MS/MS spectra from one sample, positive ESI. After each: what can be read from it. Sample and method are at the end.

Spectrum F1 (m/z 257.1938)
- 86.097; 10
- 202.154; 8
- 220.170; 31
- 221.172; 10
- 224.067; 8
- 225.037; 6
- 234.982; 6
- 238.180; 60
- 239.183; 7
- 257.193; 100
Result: Fragments with one fitting formula: 86.097 C5H12N+. No confident formula. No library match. RT 121 s.

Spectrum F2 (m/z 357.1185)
- 111.041; 11
- 123.044; 71 "C7H7O2+"
- 165.054; 100 "C9H9O3+"
- 166.956; 11
- 208.072; 14
- 237.052; 13
- 242.148; 11
- 275.048; 11
- 289.313; 11
- 355.166; 12
Result: C16H21O9+; most likely C16H20O9 as [M+H]+. No structure assigned. (p = 0.79). RT 105 s.
Ranked candidates for C16H20O9 [M+H]+: O=C(CCc1ccc(O)c(O)c1)OC1CC(O)(C(=O)O)CC(O)C1O: 0.27; none of these: 0.73

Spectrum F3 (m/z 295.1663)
- 86.100; 10
- 91.056; 11
- 119.048; 13 "C8H7O+"
- 132.102; 9 "C6H14NO2+"
- 136.076; 100 "C8H10NO+"
- 137.082; 9
- 160.991; 7
- 182.980; 6
- 184.066; 7
- 250.944; 8
Result: [M+H]+ of C15H22N2O4; a weak lead is H-Tyr-Ile-OH, CCC(C)C(NC(=O)C(N)Cc1ccc(O)cc1)C(=O)O or something close to it. (p = 0.58). RT 113 s.

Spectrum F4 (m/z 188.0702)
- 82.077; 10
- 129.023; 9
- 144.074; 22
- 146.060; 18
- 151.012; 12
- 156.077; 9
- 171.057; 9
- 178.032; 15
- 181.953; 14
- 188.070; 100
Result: Best ion formula, uncertain: C11H10NO2+. RT 54 s.

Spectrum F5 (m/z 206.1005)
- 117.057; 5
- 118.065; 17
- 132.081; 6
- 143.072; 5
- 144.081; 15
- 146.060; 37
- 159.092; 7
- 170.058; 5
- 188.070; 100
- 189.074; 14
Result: Fragments with one fitting formula: 144.081 C10H10N+, 132.081 C9H10N+. No confident formula. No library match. RT 57 s.

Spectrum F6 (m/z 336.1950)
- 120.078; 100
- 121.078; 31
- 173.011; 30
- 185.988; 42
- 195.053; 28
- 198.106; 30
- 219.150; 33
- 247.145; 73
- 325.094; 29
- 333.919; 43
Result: Best ion formula, uncertain: C17H26N3O4+. A better scan would help confirm this. Much of the strong signal is not assigned to this ion. RT 111 s.

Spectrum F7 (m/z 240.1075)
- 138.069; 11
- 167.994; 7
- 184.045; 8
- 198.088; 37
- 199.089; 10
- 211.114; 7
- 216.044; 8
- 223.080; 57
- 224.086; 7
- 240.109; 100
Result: Neutral losses: NH3 to 223.080, C4H8 to 184.045. No confident formula. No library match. RT 53 s.

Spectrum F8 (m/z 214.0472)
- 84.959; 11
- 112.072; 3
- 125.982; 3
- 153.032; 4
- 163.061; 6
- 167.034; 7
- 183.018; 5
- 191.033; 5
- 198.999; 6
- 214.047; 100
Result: Best ion formula, uncertain: C10H9NNaO3+. This ion alone may not settle the call. RT 129 s.

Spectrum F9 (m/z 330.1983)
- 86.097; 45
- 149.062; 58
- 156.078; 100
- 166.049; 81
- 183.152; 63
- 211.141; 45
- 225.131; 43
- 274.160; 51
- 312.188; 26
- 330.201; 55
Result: Neutral losses: H2O to 312.188. Fragments with one fitting formula: 86.097 C5H12N+. No confident formula. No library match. RT 116 s.

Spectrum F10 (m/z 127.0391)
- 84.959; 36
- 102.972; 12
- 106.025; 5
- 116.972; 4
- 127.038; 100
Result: Best ion formula, uncertain: C6H7O3+. RT 87 s.

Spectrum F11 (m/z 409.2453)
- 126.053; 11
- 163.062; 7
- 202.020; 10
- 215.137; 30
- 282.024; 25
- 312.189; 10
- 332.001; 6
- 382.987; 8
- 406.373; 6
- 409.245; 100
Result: Composition C20H33N4O5+; not identified further. A better scan would help confirm this. RT 96 s.

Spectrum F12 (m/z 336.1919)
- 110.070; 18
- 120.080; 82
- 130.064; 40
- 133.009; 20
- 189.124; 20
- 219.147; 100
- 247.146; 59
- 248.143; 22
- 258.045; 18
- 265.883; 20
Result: Best ion formula, uncertain: C17H26N3O4+. RT 112 s.

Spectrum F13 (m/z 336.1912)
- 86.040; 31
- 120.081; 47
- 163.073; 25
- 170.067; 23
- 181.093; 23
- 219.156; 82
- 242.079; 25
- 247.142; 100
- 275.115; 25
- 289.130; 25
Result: Best ion formula, uncertain: C17H26N3O4+. A better scan would help confirm this. RT 113 s.

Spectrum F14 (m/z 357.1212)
- 121.022; 6
- 123.044; 63 "C7H7O2+"
- 139.039; 14 "C7H7O3+"
- 159.001; 9
- 162.091; 7
- 163.037; 9
- 165.054; 100 "C9H9O3+"
- 175.033; 9
- 175.054; 8
- 196.077; 7
Result: Best ion formula, uncertain: C16H21O9+. A better scan would help confirm this. (p = 0.71). RT 107 s.
Ranked candidates for C16H20O9 [M+H]+: O=C(CCc1ccc(O)c(O)c1)OC1CC(O)(C(=O)O)CC(O)C1O: 0.13; none of these: 0.87

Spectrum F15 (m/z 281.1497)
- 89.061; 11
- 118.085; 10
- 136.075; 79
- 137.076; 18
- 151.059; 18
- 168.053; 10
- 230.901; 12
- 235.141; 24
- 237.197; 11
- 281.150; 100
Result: C14H21N2O4+; most likely C14H20N2O4 as [M+H]+. No structure assigned. RT 41 s.

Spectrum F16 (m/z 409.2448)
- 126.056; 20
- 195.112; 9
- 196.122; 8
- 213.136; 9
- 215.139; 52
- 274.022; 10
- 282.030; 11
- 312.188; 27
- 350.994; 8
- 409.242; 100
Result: Best ion formula, uncertain: C20H33N4O5+. RT 96 s.

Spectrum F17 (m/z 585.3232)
- 171.113; 14 "C8H15N2O2+"
- 199.106; 11
- 217.098; 10 "C12H13N2O2+"
- 217.116; 10
- 314.174; 100 "C19H24NO3+"
- 314.664; 7
- 385.241; 8
- 459.045; 8
- 583.326; 8
- 585.324; 46 "precursor"
Result: C26H45N6O9+; most likely C26H44N6O9 as [M+H]+. No structure assigned. Class: Polypeptides. A better scan would help confirm this. (p = 0.89). RT 115 s.
Ranked candidates for C26H44N6O9 [M+H]+: CC(N)C(=O)NC(C(=O)NC(C(=O)N1CCCC1C(=O)N1CCCC1C(=O)NC(C(=O)O)C(C)O)C(C)O)C(C)C (in silico): 0.12; none of these: 0.88

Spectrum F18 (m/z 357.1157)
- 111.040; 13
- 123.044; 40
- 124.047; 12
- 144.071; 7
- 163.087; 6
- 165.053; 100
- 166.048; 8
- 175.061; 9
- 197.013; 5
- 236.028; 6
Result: Best ion formula, uncertain: C16H21O9+. A better scan would help confirm this. Much of the strong signal is not assigned to this ion. RT 109 s.

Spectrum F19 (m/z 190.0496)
- 82.069; 5
- 126.952; 6
- 134.059; 5 "C8H8NO+"
- 139.972; 11
- 159.098; 7
- 162.055; 100 "C9H8NO2+"
- 163.060; 13
- 167.950; 5
- 170.954; 7
- 190.050; 18 "precursor"
Result: Tentatively Kynurenic acid, O=C(O)c1cc(=O)c2ccccc2[nH]1 (C10H7NO3, [M+H]+). Class: Quinolines and derivatives. A better scan would help confirm this. (p = 0.51). RT 94 s.
Ranked candidates for C10H7NO3 [M+H]+: Kynurenic acid, O=C(O)c1cc(=O)c2ccccc2[nH]1: 0.51; 8-hydroxy-2-quinolinecarboxylic acid, O=C(O)c1ccc2cccc(O)c2n1: 0.05; none of these: 0.44

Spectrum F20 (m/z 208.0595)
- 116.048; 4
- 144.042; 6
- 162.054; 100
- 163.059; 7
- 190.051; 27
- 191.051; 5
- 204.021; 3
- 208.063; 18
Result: Composition C10H10NO4+; not identified further. A better scan would help confirm this. RT 91 s.

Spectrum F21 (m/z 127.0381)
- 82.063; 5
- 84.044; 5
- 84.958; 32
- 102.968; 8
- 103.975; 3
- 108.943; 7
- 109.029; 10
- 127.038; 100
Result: Best ion formula, uncertain: C6H7O3+. RT 47 s.

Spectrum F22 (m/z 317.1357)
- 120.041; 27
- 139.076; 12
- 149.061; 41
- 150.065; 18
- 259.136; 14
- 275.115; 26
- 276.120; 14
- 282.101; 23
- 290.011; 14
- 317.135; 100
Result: Candidate ion formulas, none certain: C12H22N4O4P+ 0.11. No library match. RT 127 s.

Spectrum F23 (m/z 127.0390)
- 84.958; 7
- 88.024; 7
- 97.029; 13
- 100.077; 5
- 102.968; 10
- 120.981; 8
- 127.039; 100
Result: Best ion formula, uncertain: C6H7O3+. The call may need more than this one scan. RT 106 s.

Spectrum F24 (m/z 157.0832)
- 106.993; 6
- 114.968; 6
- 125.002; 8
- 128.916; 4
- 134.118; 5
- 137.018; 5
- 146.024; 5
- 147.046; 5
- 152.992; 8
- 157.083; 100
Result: Best ion formula, uncertain: C6H14NaO3+. The call may need more than this one scan. RT 40 s.

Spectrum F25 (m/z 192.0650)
- 128.050; 7 "C9H6N+"
- 132.044; 3
- 146.060; 100 "C9H8NO+"
- 147.063; 8
- 174.054; 34 "C10H8NO2+"
- 192.066; 21 "precursor"
Result: [M+H]+ of C10H9NO3, probably (2-oxo-2,3-dihydro-1H-indol-3-yl)acetic acid, O=C(O)CC1C(O)=Nc2ccccc21. (p = 0.78). RT 130 s.
Ranked candidates for C10H9NO3 [M+H]+: (2-oxo-2,3-dihydro-1H-indol-3-yl)acetic acid, O=C(O)CC1C(O)=Nc2ccccc21: 0.78; 4-hydroxy-1,2-dihydroquinoline-2-carboxylic acid, O=C(O)C1C=C(O)c2ccccc2N1: 0.03; none of these: 0.19

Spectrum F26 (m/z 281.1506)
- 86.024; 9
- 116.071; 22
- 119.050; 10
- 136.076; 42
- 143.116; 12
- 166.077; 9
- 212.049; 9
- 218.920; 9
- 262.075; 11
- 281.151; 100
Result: Composition C14H21N2O4+; not identified further. A better scan would help confirm this. RT 40 s.

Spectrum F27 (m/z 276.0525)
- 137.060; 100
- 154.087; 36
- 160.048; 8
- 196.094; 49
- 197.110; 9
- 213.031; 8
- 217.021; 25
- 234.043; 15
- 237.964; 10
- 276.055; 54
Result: Neutral losses: C2H2O to 234.043, SO3 to 196.094. Fragments with one fitting formula: 154.087 C8H12NO2+. No confident formula. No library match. RT 48 s.

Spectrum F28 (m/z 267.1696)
- 120.074; 7
- 122.069; 7
- 137.059; 65 "C8H9O2+"
- 189.083; 6
- 193.017; 11
- 211.026; 16
- 217.049; 7
- 229.040; 7
- 250.143; 66 "C14H20NO3+"
- 267.170; 100 "precursor"
Result: Best ion formula, uncertain: C14H23N2O3+. (p = 0.55). RT 59 s.
Ranked candidates for C14H22N2O3 [M+H]+: COc1cc(CCC(=O)NCCCCN)ccc1O: 0.14; none of these: 0.86

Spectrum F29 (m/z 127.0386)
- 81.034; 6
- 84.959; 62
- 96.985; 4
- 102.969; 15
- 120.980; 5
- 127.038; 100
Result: Best ion formula, uncertain: C6H7O3+. A better scan would help confirm this. RT 35 s.

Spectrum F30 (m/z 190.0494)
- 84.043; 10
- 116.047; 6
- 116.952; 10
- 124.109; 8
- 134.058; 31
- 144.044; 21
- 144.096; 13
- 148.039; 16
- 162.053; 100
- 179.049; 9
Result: Composition C10H8NO3+; not identified further. A better scan would help confirm this. RT 95 s.

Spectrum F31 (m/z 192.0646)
- 128.050; 11 "C9H6N+"
- 146.059; 100 "C9H8NO+"
- 147.061; 5
- 174.054; 41 "C10H8NO2+"
- 192.065; 12 "precursor"
Result: [M+H]+ of C10H9NO3, probably (2-oxo-2,3-dihydro-1H-indol-3-yl)acetic acid, O=C(O)CC1C(O)=Nc2ccccc21. (p = 0.78). RT 128 s.
Ranked candidates for C10H9NO3 [M+H]+: (2-oxo-2,3-dihydro-1H-indol-3-yl)acetic acid, O=C(O)CC1C(O)=Nc2ccccc21: 0.78; 4-hydroxy-1,2-dihydroquinoline-2-carboxylic acid, O=C(O)C1C=C(O)c2ccccc2N1: 0.03; none of these: 0.19

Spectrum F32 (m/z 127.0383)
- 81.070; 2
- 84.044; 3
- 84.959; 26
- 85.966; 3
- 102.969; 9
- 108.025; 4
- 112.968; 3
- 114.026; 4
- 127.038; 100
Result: Best ion formula, uncertain: C6H7O3+. A better scan would help confirm this. RT 38 s.

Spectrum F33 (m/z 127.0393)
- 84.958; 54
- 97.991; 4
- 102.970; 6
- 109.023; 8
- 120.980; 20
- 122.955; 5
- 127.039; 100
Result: Likely inorganic or metal-containing ion. (p = 0.80). RT 100 s.

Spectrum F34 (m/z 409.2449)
- 126.055; 8 "C6H8NO2+"
- 167.114; 5 "C4H15N4O3+"
- 195.111; 7
- 215.139; 38 "C10H19N2O3+"
- 216.135; 7 "C9H18N3O3+"
- 230.042; 4
- 277.960; 6
- 282.033; 13
- 312.193; 33 "C15H26N3O4+"
- 409.246; 100 "precursor"
Result: Best ion formula, uncertain: C20H33N4O5+. (p = 0.55). RT 98 s.
Ranked candidates for C20H32N4O5 [M+H]+: CC(C)C(NC(=O)C1CCCN1C(=O)C1CCCN1C(=O)C1CCCN1)C(=O)O (in silico): 0.11; none of these: 0.89

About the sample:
Organism or sample type: Homo sapiens
Mass spectrometer: impact
Sample: clinical group: healthy; extract: ethanol-water (9:1); method: C18 reverse phase, ESI positive, Maxis Impact HD; time: day 24; material: feces
Dataset: Malawi Legume Study
Repository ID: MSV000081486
